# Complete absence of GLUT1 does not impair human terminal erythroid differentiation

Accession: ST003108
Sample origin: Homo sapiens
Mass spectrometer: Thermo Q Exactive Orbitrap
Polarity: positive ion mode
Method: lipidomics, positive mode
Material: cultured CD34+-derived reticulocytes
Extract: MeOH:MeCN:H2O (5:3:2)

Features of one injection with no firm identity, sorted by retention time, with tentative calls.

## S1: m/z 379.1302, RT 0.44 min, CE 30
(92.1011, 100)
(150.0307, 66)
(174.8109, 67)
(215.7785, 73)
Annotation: Tentative composition C21H24KO4+. This ion alone may not settle the call. Much of the strong signal is not assigned to this ion. The spectrum may be mixed.

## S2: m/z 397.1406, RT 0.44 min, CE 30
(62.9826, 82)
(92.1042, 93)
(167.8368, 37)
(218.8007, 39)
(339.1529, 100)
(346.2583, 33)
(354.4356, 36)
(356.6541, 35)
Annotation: Ion formula C21H26KO5+; adduct and structure open. This ion alone may not settle the call. Much of the strong signal is not assigned to this ion. The spectrum may be mixed.

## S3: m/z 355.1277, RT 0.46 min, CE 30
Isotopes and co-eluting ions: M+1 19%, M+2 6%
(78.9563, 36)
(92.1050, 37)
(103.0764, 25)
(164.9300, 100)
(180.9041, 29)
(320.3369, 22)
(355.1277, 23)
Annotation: Tentative composition C17H25KNaO4+. This ion alone may not settle the call. Much of the strong signal is not assigned to this ion.

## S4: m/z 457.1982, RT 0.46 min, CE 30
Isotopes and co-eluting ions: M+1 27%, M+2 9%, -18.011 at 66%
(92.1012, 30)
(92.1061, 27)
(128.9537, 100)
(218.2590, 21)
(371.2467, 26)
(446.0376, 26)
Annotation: Tentative composition C24H34KO6+. This ion alone may not settle the call. Much of the strong signal is not assigned to this ion.

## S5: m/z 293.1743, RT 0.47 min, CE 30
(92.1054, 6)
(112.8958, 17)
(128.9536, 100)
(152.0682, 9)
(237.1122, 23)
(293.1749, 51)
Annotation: Tentative composition C17H25O4+. This ion alone may not settle the call. Much of the strong signal is not assigned to this ion. The spectrum may be mixed.

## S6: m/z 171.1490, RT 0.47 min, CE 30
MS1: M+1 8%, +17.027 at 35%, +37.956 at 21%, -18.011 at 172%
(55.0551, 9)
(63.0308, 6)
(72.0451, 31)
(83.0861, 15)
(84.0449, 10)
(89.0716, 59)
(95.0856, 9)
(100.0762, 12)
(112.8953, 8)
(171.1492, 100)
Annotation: Tentatively 3-Cyclohexyl-1,1-dimethylurea, CN(C)C(=O)NC1CCCCC1 or a related isomer (C9H18N2O, [M+H]+).
Chance of each structure for C9H18N2O [M+H]+: 3-Cyclohexyl-1,1-dimethylurea, CN(C)C(=O)NC1CCCCC1, p=38%; none of these, p=62%
Peak formulas, by exact mass: 55.0551: C4H7+; 72.0451: C3H6NO+ (C6H13N lost); 83.0861: C6H11+ (C3H8N2O lost); 84.0449: C4H6NO+ (C5H13N lost); 89.0716: C3H9N2O+ (C6H10 lost); 95.0856: C7H11+ (C2H8N2O lost); 100.0762: C5H10NO+ (C4H9N lost); 171.1492: C9H19N2O+ precursor

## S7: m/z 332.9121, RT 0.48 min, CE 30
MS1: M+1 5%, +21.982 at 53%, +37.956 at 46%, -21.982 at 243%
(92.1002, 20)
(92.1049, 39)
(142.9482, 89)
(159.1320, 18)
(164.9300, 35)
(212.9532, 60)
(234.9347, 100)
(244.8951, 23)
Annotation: Likely inorganic or metal-containing ion.

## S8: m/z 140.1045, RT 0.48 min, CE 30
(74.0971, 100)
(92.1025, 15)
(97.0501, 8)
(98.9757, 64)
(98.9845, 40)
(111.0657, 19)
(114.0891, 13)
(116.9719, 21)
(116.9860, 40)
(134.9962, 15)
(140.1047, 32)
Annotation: Not annotated. The spectrum may be mixed.
